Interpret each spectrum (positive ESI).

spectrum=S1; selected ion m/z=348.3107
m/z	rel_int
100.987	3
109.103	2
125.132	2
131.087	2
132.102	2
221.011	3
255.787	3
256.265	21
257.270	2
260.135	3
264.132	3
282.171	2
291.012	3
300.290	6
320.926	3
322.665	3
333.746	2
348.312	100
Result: Small ions: 125.132 C9H17+. Formula candidates: C19H42NO4+ (33% of fragment height). Eluted at 5.9 min.

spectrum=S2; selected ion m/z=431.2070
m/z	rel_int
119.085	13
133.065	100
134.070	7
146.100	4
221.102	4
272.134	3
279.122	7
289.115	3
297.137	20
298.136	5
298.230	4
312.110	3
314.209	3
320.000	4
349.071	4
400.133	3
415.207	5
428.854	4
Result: Best ion formula, uncertain: C24H31O7+. Eluted at 6.0 min.
Peaks: 133.065: C9H9O+; 221.102: C9H17O6+; 279.122: C15H19O5+

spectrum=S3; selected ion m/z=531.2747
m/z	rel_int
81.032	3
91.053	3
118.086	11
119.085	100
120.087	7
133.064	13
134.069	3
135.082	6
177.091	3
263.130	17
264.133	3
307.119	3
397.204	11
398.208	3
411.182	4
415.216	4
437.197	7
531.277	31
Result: Small ions: 119.085 C9H11+, 118.086 C5H12NO2+. Eluted at 6.1 min.

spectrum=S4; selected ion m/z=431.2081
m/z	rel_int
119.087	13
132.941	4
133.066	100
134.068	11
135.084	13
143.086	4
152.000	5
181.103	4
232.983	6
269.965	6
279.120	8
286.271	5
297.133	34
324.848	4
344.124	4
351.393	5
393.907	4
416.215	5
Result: Best ion formula, uncertain: C24H31O7+. Eluted at 6.0 min.
Peaks: 133.066: C9H9O+; 181.103: C14H13+; 297.133: C15H21O6+

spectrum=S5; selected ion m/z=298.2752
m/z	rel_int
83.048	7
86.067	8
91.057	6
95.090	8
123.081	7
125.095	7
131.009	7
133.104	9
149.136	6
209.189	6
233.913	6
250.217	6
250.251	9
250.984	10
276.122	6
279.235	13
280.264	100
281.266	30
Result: Tentatively the lipid SPB 18:2;O2 (C18H35NO2, [M+H]+). Eluted at 6.0 min.
Peaks: 123.081: C8H11O+; 250.217: C16H28NO+ loss of C2H8O; 280.264: C18H34NO+ loss of H2O

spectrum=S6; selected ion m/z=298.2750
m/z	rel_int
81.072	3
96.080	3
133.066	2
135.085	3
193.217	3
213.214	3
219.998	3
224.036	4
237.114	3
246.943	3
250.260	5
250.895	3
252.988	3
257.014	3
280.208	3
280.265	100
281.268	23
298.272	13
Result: Likely formula C18H35NO2 ([M+H]+, ion C18H36NO2+). Eluted at 6.0 min.
Structure candidates for C18H35NO2 [M+H]+, most likely first: Cassine, CC(=O)CCCCCCCCCCC1CCC(O)C(C)N1: 0.08; not listed: 0.92
Peaks: 280.265: C18H34NO+ loss of H2O; 298.272: C18H36NO2+ (precursor)

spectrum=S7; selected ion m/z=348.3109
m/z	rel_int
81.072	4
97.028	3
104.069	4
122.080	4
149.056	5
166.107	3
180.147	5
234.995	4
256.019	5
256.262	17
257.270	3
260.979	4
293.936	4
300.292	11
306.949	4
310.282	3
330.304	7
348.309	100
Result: Best ion formula, uncertain: C19H42NO4+. Eluted at 5.9 min.

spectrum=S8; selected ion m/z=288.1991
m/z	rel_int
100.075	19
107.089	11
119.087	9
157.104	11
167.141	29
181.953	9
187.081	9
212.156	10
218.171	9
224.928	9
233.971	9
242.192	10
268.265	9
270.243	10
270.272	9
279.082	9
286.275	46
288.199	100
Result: Best ion formula, uncertain: C15H30NO2S+. This scan alone may not settle the call. Eluted at 6.2 min.

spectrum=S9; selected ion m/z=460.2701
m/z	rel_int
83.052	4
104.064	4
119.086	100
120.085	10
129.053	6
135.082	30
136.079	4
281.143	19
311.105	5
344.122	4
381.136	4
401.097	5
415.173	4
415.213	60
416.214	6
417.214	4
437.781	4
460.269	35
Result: Neutral losses: C2H7N to 415.213. Small ions: 119.086 C9H11+. Eluted at 6.1 min.

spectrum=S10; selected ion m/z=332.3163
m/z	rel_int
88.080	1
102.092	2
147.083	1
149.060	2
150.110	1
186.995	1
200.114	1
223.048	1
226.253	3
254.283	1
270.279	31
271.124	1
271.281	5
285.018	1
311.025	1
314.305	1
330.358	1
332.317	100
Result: Best ion formula, uncertain: C19H42NO3+. This scan alone may not settle the call. Eluted at 5.9 min.
Peaks: 102.092: C5H12NO+; 226.253: C15H32N+; 270.279: C17H36NO+ loss of C2H6O2; 314.305: C19H40NO2+ loss of H2O; 332.317: C19H42NO3+ (precursor)

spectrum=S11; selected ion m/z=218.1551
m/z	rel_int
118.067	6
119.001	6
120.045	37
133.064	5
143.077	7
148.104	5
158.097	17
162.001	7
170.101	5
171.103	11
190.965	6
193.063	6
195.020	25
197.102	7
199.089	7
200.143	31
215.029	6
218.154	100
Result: Best ion formula, uncertain: C14H20NO+. Eluted at 5.8 min.

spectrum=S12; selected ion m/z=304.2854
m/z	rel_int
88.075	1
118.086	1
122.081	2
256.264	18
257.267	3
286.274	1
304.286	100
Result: [M+H]+ of C17H37NO3; a weak lead is N,N-bis(2-hydroxyethyl)tridecan-1-amine oxide, CCCCCCCCCCCCC[N+]([O-])(CCO)CCO or something close to it. Likely class: Organonitrogen compounds. Eluted at 5.9 min.
Structure candidates for C17H37NO3 [M+H]+, most likely first: N,N-bis(2-hydroxyethyl)tridecan-1-amine oxide, CCCCCCCCCCCCC[N+]([O-])(CCO)CCO: 0.40; not listed: 0.60
Peaks: 118.086: C5H12NO2+; 122.081: C4H12NO3+; 256.264: C16H34NO+ loss of CH4O2; 304.286: C17H38NO3+ (precursor)

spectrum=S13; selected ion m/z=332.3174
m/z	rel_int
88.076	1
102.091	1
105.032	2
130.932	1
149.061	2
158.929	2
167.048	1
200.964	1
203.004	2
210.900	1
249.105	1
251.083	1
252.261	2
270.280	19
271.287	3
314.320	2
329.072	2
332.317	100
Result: Best ion formula, uncertain: C19H42NO3+. Eluted at 5.9 min.
Peaks: 88.076: C4H10NO+; 102.091: C5H12NO+; 270.280: C17H36NO+ loss of C2H6O2; 332.317: C19H42NO3+ (precursor)

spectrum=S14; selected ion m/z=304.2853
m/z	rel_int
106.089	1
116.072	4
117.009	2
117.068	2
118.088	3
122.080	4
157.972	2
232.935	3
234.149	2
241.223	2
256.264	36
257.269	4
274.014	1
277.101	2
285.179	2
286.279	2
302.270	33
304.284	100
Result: Best ion formula, uncertain: C17H38NO3+. This scan alone may not settle the call. Eluted at 6.0 min.

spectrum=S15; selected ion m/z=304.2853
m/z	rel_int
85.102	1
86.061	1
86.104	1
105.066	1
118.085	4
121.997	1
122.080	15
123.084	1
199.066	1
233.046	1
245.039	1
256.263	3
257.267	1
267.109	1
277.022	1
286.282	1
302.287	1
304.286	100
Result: The ion is C17H38NO3+. This scan alone may not settle the call. Eluted at 5.8 min.
Peaks: 85.102: C6H13+; 86.061: C4H8NO+; 122.080: C4H12NO3+; 256.263: C16H34NO+ loss of CH4O2; 304.286: C17H38NO3+ (precursor)

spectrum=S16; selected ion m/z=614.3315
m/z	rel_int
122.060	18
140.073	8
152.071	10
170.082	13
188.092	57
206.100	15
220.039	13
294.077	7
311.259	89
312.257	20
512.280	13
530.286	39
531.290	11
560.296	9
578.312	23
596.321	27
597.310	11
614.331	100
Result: Best ion formula, uncertain: C27H53NO12P+. Eluted at 6.4 min.
Structure candidates for C27H52NO12P [M+H]+, most likely first: CCCCCCC=CCCCCCCCC(=O)OCC(O)COP(=O)(O)OCCNCC1(O)OCC(O)C(O)C1O (in silico): 0.09; CCCCCCC=CCCCCCCCC(=O)OC(CO)COP(=O)(O)OCCNCC1(O)OCC(O)C(O)C1O (in silico): 0.04; not listed: 0.87
Peaks: 122.060: C7H8NO+; 152.071: C8H10NO2+; 170.082: C8H12NO3+; 188.092: C8H14NO4+; 294.077: C17H12NO4+; 311.259: C19H35O3+; 512.280: C26H43NO7P+; 578.312: C27H49NO10P+ loss of 2 H2O; 596.321: C27H51NO11P+ loss of H2O; 614.331: C27H53NO12P+ (precursor)

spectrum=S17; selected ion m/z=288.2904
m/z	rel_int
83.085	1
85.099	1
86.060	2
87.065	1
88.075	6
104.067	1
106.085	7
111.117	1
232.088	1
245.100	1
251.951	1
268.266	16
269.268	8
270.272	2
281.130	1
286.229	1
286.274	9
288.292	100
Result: Best ion formula, uncertain: C17H38NO2+. This scan alone may not settle the call. Eluted at 5.7 min.

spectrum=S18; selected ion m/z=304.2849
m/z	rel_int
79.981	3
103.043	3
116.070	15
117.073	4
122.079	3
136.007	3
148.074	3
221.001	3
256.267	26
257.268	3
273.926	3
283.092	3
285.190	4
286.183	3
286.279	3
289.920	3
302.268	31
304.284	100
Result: Best ion formula, uncertain: C17H38NO3+. Eluted at 6.0 min.

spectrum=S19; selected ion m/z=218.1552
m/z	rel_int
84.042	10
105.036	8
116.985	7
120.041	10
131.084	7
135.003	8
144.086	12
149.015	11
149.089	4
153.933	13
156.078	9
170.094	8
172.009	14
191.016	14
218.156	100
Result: The ion is C14H20NO+. This scan alone may not settle the call. Eluted at 5.9 min.

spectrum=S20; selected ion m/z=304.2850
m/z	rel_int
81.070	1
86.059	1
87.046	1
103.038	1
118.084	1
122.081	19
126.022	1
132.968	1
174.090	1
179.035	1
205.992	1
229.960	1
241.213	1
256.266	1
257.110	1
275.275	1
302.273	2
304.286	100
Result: Best ion formula, uncertain: C17H38NO3+. Eluted at 5.7 min.
Peaks: 81.070: C6H9+; 122.081: C4H12NO3+; 304.286: C17H38NO3+ (precursor)

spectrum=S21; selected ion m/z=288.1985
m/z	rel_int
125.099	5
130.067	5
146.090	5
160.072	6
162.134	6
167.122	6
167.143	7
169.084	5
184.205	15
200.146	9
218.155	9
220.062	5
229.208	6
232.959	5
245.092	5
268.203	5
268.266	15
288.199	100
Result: Best ion formula, uncertain: C15H30NO2S+. This scan alone may not settle the call. Eluted at 6.2 min.

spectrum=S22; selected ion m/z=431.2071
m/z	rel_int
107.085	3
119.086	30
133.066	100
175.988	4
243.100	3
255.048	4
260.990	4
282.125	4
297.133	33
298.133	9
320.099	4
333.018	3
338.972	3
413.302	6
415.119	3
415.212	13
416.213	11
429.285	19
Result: Best ion formula, uncertain: C24H31O7+. Eluted at 5.7 min.
Peaks: 119.086: C9H11+; 133.066: C9H9O+; 297.133: C15H21O6+

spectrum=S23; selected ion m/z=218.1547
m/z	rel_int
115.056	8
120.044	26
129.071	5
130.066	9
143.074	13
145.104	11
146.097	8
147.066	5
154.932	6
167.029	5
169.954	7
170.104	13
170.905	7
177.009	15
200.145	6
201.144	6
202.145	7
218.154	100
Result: Likely formula C14H19NO ([M+H]+, ion C14H20NO+). Eluted at 5.8 min.

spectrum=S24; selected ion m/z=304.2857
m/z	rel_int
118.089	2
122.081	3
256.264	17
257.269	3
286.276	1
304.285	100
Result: [M+H]+ of C17H37NO3; a weak lead is N,N-bis(2-hydroxyethyl)tridecan-1-amine oxide, CCCCCCCCCCCCC[N+]([O-])(CCO)CCO or something close to it. Likely class: Organonitrogen compounds. Eluted at 5.9 min.
Structure candidates for C17H37NO3 [M+H]+, most likely first: N,N-bis(2-hydroxyethyl)tridecan-1-amine oxide, CCCCCCCCCCCCC[N+]([O-])(CCO)CCO: 0.40; not listed: 0.60
Peaks: 122.081: C4H12NO3+; 256.264: C16H34NO+ loss of CH4O2; 286.276: C17H36NO2+ loss of H2O; 304.285: C17H38NO3+ (precursor)

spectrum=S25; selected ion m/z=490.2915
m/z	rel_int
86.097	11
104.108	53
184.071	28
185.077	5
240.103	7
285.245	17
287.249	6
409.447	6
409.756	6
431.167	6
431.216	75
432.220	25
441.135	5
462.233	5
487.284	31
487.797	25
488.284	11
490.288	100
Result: Tentatively the lipid LPC 14:0 (C22H46NO7P, [M+Na]+). Eluted at 6.4 min.
Peaks: 86.097: C5H12N+; 104.108: C5H14NO+; 285.245: C20H31N+•; 431.216: C19H37NaO7P+ loss of C3H9N; 490.288: C22H46NNaO7P+ (precursor)

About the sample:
Organism or sample type: Mus musculus
Acquired on: Bruker impact HD (Q-TOF)
Study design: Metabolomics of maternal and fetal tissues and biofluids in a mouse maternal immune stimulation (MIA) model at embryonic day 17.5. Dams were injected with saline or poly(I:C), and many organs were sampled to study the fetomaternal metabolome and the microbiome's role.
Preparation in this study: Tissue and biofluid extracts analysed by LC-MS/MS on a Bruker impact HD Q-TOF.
Treatment: poly(I:C) (maternal immune stimulation)
Material: fetal intestine
Time: embryonic day 17.5
Study: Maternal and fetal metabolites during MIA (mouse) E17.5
